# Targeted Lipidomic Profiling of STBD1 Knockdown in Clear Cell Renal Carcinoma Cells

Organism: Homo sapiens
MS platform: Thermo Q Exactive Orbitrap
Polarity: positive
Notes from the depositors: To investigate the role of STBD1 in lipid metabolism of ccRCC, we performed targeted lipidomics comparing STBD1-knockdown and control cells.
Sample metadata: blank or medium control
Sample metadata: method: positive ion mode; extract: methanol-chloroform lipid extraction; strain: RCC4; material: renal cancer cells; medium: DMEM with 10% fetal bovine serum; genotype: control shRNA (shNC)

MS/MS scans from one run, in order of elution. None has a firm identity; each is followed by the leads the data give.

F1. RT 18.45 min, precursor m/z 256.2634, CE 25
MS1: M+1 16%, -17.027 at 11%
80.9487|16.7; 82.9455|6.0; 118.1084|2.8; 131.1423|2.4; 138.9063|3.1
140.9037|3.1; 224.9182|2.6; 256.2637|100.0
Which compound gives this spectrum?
Ion formula C16H34NO+; adduct and structure open. This ion alone may not settle the call.

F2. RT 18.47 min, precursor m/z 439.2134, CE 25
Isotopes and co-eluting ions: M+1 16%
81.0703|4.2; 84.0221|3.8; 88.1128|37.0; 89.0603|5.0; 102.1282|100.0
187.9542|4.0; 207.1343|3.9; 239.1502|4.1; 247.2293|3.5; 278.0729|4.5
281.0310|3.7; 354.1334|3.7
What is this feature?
Low-mass fragments fit 102.1282 C6H16N+, 89.0603 C4H9O2+, 88.1128 C5H14N+.

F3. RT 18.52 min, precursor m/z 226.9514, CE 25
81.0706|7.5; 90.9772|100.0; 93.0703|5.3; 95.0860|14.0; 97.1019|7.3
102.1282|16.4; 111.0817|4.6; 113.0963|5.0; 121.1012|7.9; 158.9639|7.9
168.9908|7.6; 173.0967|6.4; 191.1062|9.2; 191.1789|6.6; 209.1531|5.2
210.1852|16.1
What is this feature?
No confident match or formula. The spectrum may be mixed.
